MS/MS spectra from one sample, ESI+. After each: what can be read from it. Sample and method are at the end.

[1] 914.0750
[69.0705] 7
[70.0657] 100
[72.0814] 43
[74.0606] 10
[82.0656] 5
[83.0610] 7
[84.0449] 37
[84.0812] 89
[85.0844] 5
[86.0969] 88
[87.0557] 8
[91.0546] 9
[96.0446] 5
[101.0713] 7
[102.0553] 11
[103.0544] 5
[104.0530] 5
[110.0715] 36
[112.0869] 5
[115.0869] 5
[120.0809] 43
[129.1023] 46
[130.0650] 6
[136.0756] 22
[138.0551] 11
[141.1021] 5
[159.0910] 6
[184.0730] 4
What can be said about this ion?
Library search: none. No confident formula. Small ions: 130.0650 C9H8N+, 120.0809 C8H10N+, 110.0715 C5H8N3+, 103.0544 C8H7+, 102.0553 C4H8NO2+, 101.0713 C4H9N2O+, 96.0446 C5H6NO+, 91.0546 C7H7+, 87.0557 C3H7N2O+, 86.0969 C5H12N+, 84.0812 C5H10N+, 84.0449 C4H6NO+, 83.0610 C4H7N2+, 74.0606 C3H8NO+, 72.0814 C4H10N+, 70.0657 C4H8N+, 69.0705 C5H9+. Observed at 5.9 min.

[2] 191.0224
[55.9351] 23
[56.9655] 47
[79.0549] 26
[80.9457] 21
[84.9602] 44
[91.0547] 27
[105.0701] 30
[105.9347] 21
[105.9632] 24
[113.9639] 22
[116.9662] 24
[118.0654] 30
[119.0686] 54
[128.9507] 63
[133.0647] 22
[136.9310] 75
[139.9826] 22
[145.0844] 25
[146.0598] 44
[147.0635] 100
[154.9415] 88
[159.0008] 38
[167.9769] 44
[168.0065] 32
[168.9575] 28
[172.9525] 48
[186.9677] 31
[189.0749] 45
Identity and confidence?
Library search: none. No confident formula. Observed at 0.9 min.

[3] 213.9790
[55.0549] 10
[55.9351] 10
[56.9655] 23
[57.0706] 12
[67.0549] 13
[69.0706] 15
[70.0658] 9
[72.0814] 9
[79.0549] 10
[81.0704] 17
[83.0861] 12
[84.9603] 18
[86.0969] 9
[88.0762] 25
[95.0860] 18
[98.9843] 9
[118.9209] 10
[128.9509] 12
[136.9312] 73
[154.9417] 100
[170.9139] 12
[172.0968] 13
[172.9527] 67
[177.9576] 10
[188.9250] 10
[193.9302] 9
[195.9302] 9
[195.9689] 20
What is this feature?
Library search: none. No confident formula. Mass differences fit H2O to 195.9689. Observed at 0.9 min.

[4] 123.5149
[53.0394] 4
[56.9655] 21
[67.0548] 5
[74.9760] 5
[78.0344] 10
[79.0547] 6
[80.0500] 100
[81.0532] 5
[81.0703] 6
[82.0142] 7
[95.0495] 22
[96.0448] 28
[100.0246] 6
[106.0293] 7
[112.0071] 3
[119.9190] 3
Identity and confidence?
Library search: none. No confident formula. Observed at 0.7 min.

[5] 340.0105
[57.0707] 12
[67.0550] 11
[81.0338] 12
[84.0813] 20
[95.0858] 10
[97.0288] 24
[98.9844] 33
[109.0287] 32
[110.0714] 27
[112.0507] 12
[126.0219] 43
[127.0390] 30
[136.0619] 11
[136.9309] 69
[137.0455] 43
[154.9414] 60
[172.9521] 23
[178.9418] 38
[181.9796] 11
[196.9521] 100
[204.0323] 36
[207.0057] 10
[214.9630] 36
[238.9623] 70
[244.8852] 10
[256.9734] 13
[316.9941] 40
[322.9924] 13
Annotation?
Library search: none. No confident formula. Mass differences fit C8H13NO5 to 136.9309. Small ions: 112.0507 C4H6N3O+, 110.0714 C5H8N3+, 109.0287 C6H5O2+, 97.0288 C5H5O2+, 95.0858 C7H11+, 84.0813 C5H10N+, 81.0338 C5H5O+, 67.0550 C5H7+, 57.0707 C4H9+. Observed at 0.9 min.

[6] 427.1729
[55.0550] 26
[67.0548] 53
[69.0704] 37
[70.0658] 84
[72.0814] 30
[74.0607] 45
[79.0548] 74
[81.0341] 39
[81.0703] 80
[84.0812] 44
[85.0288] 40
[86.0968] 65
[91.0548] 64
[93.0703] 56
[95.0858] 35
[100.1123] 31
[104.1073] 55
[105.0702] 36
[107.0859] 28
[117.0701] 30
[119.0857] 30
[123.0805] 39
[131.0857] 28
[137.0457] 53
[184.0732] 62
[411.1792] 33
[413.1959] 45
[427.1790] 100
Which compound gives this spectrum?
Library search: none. No confident formula. Small ions: 131.0857 C10H11+, 119.0857 C9H11+, 117.0701 C9H9+, 107.0859 C8H11+, 105.0702 C8H9+, 104.1073 C5H14NO+, 100.1123 C6H14N+, 95.0858 C7H11+, 93.0703 C7H9+, 91.0548 C7H7+, 86.0968 C5H12N+, 85.0288 C4H5O2+, 84.0812 C5H10N+, 81.0703 C6H9+, 81.0341 C5H5O+, 79.0548 C6H7+, 74.0607 C3H8NO+, 72.0814 C4H10N+, 70.0658 C4H8N+, 69.0704 C5H9+, 67.0548 C5H7+, 55.0550 C4H7+. Observed at 2.5 min.

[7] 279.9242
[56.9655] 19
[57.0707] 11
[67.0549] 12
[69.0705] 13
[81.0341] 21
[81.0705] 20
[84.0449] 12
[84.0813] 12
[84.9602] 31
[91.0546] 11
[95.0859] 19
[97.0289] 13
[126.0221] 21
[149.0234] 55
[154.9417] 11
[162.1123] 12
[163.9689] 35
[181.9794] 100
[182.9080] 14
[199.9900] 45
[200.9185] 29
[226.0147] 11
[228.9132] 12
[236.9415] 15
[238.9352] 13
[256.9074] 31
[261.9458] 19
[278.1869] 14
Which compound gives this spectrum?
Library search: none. No confident formula. Small ions: 69.0705 C5H9+, 67.0549 C5H7+, 57.0707 C4H9+. Observed at 0.7 min.

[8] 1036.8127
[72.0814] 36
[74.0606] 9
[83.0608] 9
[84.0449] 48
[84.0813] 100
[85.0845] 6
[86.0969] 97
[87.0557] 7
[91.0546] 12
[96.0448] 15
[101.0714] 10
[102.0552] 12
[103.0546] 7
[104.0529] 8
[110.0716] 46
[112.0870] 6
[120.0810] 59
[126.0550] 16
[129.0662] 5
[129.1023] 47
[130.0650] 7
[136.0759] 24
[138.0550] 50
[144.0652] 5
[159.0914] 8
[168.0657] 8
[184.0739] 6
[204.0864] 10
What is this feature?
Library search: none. No confident formula. Small ions: 130.0650 C9H8N+, 129.0662 C5H9N2O2+, 120.0810 C8H10N+, 112.0870 C5H10N3+, 110.0716 C5H8N3+, 103.0546 C8H7+, 102.0552 C4H8NO2+, 101.0714 C4H9N2O+, 96.0448 C5H6NO+, 91.0546 C7H7+, 87.0557 C3H7N2O+, 86.0969 C5H12N+, 84.0813 C5H10N+, 84.0449 C4H6NO+, 83.0608 C4H7N2+, 74.0606 C3H8NO+, 72.0814 C4H10N+. Observed at 5.9 min.

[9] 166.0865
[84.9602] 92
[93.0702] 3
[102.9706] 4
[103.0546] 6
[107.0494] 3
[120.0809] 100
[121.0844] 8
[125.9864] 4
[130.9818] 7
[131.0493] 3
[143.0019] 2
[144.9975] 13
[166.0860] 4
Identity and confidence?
[M+H]+ of C9H11NO2; best candidate, uncertain: Phenylalanine, NC(Cc1ccccc1)C(=O)O. Some main peaks are unassigned, so the spectrum may be mixed. Observed at 0.9 min.

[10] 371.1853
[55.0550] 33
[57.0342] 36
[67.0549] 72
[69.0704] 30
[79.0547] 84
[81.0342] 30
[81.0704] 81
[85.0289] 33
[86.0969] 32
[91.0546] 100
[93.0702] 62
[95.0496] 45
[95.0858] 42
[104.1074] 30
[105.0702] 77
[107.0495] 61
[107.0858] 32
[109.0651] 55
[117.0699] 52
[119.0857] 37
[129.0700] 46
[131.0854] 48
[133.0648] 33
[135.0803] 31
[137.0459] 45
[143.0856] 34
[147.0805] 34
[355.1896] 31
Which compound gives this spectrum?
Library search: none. No confident formula. Small ions: 143.0856 C11H11+, 131.0854 C10H11+, 129.0700 C10H9+, 119.0857 C9H11+, 117.0699 C9H9+, 109.0651 C7H9O+, 107.0858 C8H11+, 107.0495 C7H7O+, 105.0702 C8H9+, 104.1074 C5H14NO+, 95.0858 C7H11+, 95.0496 C6H7O+, 93.0702 C7H9+, 91.0546 C7H7+, 86.0969 C5H12N+, 85.0289 C4H5O2+, 81.0704 C6H9+, 81.0342 C5H5O+, 79.0547 C6H7+, 69.0704 C5H9+, 67.0549 C5H7+, 57.0342 C3H5O+, 55.0550 C4H7+. Observed at 2.4 min.

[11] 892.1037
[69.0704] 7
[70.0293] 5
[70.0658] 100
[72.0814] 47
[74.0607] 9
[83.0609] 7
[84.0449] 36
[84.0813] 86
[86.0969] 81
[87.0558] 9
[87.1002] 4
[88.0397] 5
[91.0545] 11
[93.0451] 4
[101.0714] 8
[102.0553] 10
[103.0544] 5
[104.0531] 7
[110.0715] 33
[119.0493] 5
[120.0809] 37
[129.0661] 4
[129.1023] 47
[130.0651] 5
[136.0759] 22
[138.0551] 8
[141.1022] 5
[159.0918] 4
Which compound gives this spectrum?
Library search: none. No confident formula. Small ions: 120.0809 C8H10N+, 110.0715 C5H8N3+, 103.0544 C8H7+, 102.0553 C4H8NO2+, 101.0714 C4H9N2O+, 91.0545 C7H7+, 87.0558 C3H7N2O+, 86.0969 C5H12N+, 84.0813 C5H10N+, 84.0449 C4H6NO+, 83.0609 C4H7N2+, 74.0607 C3H8NO+, 72.0814 C4H10N+, 70.0658 C4H8N+, 69.0704 C5H9+. Observed at 6.0 min.

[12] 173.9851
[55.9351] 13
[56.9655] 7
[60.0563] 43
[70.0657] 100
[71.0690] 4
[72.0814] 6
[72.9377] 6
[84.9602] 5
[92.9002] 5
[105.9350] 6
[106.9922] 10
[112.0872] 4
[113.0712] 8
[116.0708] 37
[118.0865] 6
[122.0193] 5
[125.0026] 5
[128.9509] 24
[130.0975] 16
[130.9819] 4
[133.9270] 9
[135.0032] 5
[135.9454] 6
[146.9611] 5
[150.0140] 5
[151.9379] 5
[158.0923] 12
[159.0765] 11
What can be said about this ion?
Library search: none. No confident formula. Observed at 0.8 min.

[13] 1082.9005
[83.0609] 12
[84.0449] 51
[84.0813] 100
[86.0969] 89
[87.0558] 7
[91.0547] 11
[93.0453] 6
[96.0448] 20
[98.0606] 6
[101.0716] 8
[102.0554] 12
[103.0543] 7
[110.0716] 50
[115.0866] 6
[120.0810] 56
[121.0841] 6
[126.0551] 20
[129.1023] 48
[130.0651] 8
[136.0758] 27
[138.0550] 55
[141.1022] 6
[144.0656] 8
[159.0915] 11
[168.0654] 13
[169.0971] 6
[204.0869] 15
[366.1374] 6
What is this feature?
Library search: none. No confident formula. Small ions: 159.0915 C10H11N2+, 144.0656 C6H10NO3+, 130.0651 C9H8N+, 120.0810 C8H10N+, 115.0866 C5H11N2O+, 110.0716 C5H8N3+, 103.0543 C8H7+, 102.0554 C4H8NO2+, 101.0716 C4H9N2O+, 98.0606 C5H8NO+, 96.0448 C5H6NO+, 93.0453 C5H5N2+, 91.0547 C7H7+, 87.0558 C3H7N2O+, 86.0969 C5H12N+, 84.0813 C5H10N+, 84.0449 C4H6NO+, 83.0609 C4H7N2+. Observed at 5.9 min.

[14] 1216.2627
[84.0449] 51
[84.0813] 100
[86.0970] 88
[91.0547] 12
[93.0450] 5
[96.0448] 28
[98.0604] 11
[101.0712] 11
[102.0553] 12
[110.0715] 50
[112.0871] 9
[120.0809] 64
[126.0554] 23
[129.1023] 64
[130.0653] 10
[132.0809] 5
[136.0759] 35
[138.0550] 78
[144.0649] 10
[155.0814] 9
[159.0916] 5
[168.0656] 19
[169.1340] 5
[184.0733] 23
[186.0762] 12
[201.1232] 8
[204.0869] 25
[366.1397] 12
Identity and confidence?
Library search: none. No confident formula. Small ions: 169.1340 C9H17N2O+, 159.0916 C10H11N2+, 130.0653 C9H8N+, 126.0554 C6H8NO2+, 120.0809 C8H10N+, 112.0871 C5H10N3+, 110.0715 C5H8N3+, 102.0553 C4H8NO2+, 101.0712 C4H9N2O+, 98.0604 C5H8NO+, 96.0448 C5H6NO+, 91.0547 C7H7+, 86.0970 C5H12N+, 84.0813 C5H10N+, 84.0449 C4H6NO+. Observed at 5.8 min.

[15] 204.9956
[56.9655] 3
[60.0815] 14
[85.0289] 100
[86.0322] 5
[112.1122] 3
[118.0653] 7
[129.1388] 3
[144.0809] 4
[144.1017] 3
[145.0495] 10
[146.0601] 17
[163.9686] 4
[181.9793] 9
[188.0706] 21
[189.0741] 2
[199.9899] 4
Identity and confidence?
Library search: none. No confident formula. Observed at 0.7 min.

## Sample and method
Organism or sample type: Mus musculus
MS platform: Q Exactive
Preparation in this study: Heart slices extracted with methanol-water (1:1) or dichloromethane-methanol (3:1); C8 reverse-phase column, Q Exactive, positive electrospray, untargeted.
Method: C8 column, positive mode, Q Exactive
Material: heart slices
Extract: aqueous only, no organic extraction
Latitude and longitude as deposited: 35.19 N, 97.44 W
Project: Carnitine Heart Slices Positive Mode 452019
